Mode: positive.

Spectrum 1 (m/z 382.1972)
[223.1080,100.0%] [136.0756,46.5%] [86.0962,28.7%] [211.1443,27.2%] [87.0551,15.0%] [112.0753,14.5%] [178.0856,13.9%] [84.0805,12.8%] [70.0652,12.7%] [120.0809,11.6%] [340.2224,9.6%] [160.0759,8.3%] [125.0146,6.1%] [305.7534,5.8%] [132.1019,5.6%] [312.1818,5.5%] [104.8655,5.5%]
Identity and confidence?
Tentatively Ser-Tyr-Ile, CCC(C)C(NC(=O)C(Cc1ccc(O)cc1)NC(=O)C(N)CO)C(=O)O or a related isomer (C18H27N3O6, [M+H]+). Observed at 195 s.
Candidates for C18H27N3O6 [M+H]+, with the chance of each: Ser-Tyr-Ile, CCC(C)C(NC(=O)C(Cc1ccc(O)cc1)NC(=O)C(N)CO)C(=O)O (0.17); Ser-Tyr-Leu, CC(C)CC(NC(=O)C(Cc1ccc(O)cc1)NC(=O)C(N)CO)C(=O)O (0.13); not listed (0.70)

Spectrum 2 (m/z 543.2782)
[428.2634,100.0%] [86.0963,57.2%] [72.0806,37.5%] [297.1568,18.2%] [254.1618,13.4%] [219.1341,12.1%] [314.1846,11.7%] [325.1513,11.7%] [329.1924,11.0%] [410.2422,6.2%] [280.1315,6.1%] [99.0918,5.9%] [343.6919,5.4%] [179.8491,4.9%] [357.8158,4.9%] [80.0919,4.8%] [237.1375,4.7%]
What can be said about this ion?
Small ions: 99.0918 C5H11N2+, 86.0963 C5H12N+, 72.0806 C4H10N+. Observed at 193 s.

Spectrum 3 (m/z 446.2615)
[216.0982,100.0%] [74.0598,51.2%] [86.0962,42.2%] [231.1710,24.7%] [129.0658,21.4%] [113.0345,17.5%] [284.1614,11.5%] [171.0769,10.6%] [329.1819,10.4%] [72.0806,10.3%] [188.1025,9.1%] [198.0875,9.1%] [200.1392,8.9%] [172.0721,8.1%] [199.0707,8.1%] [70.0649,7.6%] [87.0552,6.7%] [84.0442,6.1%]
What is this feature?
C19H36N5O7+; most likely C19H35N5O7 as [M+H]+. No structure assigned. This scan alone may not settle the call. Observed at 194 s.

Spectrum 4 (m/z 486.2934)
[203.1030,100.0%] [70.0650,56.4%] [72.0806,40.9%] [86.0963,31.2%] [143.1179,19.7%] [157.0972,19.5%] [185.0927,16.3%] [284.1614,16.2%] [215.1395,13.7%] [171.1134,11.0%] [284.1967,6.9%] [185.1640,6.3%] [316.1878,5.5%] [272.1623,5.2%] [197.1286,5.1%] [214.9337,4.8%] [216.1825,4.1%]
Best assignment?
Small ions: 157.0972 C7H13N2O2+, 143.1179 C7H15N2O+, 86.0963 C5H12N+, 72.0806 C4H10N+, 70.0650 C4H8N+. Observed at 192 s.

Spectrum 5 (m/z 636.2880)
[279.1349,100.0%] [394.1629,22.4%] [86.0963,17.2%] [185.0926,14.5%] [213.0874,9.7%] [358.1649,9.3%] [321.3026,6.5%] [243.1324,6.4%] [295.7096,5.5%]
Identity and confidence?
Assigned ions: 185.0926 C8H13N2O3+, 86.0963 C5H12N+. C29H42N5O11+; most likely C29H41N5O11 as [M+H]+. No structure assigned. Observed at 193 s.

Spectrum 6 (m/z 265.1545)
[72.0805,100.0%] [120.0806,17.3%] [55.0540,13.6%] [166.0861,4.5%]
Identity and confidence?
Fragments: 166.0861 C9H12NO2+, 120.0806 C8H10N+, 72.0805 C4H10N+, 55.0540 C4H7+. [M+H]+ of C14H20N2O3; probably Valylphenylalanine, CC(C)C(N)C(=O)NC(Cc1ccccc1)C(=O)O or a near isomer. Class: Carboxylic acids and derivatives. Observed at 189 s.
Candidates for C14H20N2O3 [M+H]+, with the chance of each: Valylphenylalanine, CC(C)C(N)C(=O)NC(Cc1ccccc1)C(=O)O (0.77); not listed (0.23)

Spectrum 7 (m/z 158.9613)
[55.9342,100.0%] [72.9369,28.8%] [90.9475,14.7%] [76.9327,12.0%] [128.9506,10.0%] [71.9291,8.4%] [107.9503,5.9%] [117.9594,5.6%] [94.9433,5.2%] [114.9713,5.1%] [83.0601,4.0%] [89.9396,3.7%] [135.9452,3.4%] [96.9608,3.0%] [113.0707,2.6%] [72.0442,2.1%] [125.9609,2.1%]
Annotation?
Reads as inorganic or metal-containing ion. Observed at 191 s.

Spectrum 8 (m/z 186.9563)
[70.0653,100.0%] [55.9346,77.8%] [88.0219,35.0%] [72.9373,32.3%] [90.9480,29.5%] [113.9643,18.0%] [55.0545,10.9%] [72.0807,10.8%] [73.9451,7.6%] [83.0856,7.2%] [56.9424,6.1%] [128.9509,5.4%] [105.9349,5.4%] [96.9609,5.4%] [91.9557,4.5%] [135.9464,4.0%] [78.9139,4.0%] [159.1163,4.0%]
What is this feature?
Reads as inorganic or metal-containing ion. Observed at 193 s.

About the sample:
Organism or sample type: Amycolatopsis japonicum
Acquired on: Orbitrap ID-X
Preparation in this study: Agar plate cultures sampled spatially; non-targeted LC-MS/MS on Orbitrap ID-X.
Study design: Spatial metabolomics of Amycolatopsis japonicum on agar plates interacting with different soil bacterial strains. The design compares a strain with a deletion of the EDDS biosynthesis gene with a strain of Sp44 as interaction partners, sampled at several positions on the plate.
Setting: agar plate
Project: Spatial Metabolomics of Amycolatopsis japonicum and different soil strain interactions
